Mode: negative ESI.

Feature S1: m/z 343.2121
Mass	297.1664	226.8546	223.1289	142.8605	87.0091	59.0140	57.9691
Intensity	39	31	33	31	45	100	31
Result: Ion formula probably C18H31O6-. Some main peaks are unassigned, so the spectrum may be mixed. The spectrum may be mixed. Elutes at 4.8 min. CE 30.

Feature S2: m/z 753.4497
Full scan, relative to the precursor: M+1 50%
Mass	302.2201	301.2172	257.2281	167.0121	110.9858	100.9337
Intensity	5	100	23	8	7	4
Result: Tentatively CCC=CCC=CCC=CCC=CCC=CCCCC(=O)OCC(COP(=O)(O)OC)OC(=O)CCCC=CCC=CCC=CCC=CCC=CCC or a related isomer (C44H67O8P, [M-H]-). Likely class: Glycerophospholipids. Estimated probability 0.61. Elutes at 4.9 min. CE 30.
Peak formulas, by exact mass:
110.9858 = CH4O4P-
167.0121 = C4H8O5P-
257.2281 = C19H29-
301.2172 = C20H29O2-
Chance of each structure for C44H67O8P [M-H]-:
CCC=CCC=CCC=CCC=CCC=CCCCC(=O)OCC(COP(=O)(O)OC)OC(=O)CCCC=CCC=CCC=CCC=CCC=CCC (0.61)
not listed (0.39)

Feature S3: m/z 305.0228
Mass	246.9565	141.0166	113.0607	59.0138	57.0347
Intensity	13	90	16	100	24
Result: Likely salt cluster ion: C8H12O8Na3-. Estimated probability 0.97. The spectrum may be mixed. Elutes at 4.8 min. CE 30.

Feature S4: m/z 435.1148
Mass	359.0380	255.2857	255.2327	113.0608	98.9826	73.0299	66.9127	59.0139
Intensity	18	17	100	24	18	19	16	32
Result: Formula: undetermined. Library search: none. Elutes at 4.9 min. CE 30.

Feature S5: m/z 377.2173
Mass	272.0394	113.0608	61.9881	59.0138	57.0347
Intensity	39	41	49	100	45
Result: Ion formula probably C18H33O8-. Estimated probability 0.86. Elutes at 4.9 min. CE 30.
Peak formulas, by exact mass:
57.0347 = C3H5O-
59.0138 = C2H3O2-
113.0608 = C6H9O2-

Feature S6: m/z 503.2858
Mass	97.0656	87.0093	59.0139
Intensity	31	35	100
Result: Ion formula probably C25H43O10-. Another ion of the same compound would help confirm this. Estimated probability 0.67. Elutes at 4.9 min. CE 30.
Peak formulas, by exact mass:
59.0139 = C2H3O2-
87.0093 = C3H3O3-
97.0656 = C6H9O-

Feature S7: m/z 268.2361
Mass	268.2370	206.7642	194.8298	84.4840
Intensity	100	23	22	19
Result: Ion formula probably C17H31O2-. The selected precursor is its M+1 isotope peak. Elutes at 5.0 min. CE 30.

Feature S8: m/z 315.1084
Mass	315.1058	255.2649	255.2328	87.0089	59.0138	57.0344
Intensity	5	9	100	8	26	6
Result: Ion formula C14H19O8-; adduct and structure open. Another ion of the same compound would help confirm this. Some main peaks are unassigned, so the spectrum may be mixed. Elutes at 4.9 min. CE 30.

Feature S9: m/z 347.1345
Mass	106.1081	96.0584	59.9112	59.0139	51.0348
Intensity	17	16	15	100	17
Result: Ion formula probably C15H23O9-. This scan alone may not settle the call. Estimated probability 0.80. The spectrum may be mixed. Elutes at 4.9 min. CE 30.
Peak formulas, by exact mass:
59.0139 = C2H3O2-

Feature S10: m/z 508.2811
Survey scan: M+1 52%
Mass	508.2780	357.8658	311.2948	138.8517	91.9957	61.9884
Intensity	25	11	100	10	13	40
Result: Formula candidates: C27H43NO6P- (score 0.10, explains 62%). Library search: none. Elutes at 4.9 min. CE 30.

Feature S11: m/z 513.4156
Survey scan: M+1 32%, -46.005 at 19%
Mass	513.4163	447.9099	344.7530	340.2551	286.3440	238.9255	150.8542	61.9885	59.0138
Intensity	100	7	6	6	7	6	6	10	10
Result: Ion formula probably C30H57O6-. This scan alone may not settle the call. Elutes at 4.8 min. CE 30.

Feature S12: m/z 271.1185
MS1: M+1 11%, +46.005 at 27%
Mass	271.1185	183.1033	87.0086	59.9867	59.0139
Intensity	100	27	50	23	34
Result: Ion formula probably C13H19O6-. Estimated probability 0.88. Elutes at 4.8 min. CE 30.
Peak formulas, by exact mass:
59.0139 = C2H3O2-
87.0086 = C3H3O3-
183.1033 = C10H15O3-
271.1185 = C13H19O6- precursor

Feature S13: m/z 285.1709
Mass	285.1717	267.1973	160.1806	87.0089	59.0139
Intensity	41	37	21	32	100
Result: Ion formula probably C15H25O5-. Estimated probability 0.62. The spectrum may be mixed. Elutes at 4.9 min. CE 30.
Peak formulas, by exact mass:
59.0139 = C2H3O2-
87.0089 = C3H3O3-
285.1717 = C15H25O5- precursor

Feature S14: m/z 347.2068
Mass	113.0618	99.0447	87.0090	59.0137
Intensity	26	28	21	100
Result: Ion C17H31O7-, likely [M-H]- of C17H32O7; structure open. Estimated probability 0.75. Elutes at 5.0 min. CE 30.
Peak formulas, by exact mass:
59.0137 = C2H3O2-
87.0090 = C3H3O3-
99.0447 = C5H7O2-
Chance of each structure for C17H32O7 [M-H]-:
bhas#18, CC(CCCCCCC(O)CC(=O)O)OC1OC(C)C(O)CC1O (0.17)
bhos#18, CC1OC(OCCCCCCCCC(O)CC(=O)O)C(O)CC1O (0.03)
not listed (0.80)

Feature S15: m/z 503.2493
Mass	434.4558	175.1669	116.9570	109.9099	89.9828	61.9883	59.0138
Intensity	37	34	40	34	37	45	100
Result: Ion formula probably C24H39O11-. Another ion of the same compound would help confirm this. The spectrum may be mixed. Elutes at 4.9 min. CE 30.

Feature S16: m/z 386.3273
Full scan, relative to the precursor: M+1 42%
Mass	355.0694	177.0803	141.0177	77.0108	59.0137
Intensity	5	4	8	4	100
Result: Ion formula probably C22H44NO4-. Estimated probability 0.85. Elutes at 4.9 min. CE 30.
Peak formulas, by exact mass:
59.0137 = C2H3O2-

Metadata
Source: Caenorhabditis elegans
MS platform: Thermo Orbitrap ID-X Tribrid
Study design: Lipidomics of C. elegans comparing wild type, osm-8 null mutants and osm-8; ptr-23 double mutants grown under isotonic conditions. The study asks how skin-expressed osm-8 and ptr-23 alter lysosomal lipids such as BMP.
Genotype: wild type
Method: negative mode lipidomics, C18
Medium: NGM plates with OP50, 51 mM NaCl
Time: day 1 adult
Material: whole worms (day 1 adults)
Title: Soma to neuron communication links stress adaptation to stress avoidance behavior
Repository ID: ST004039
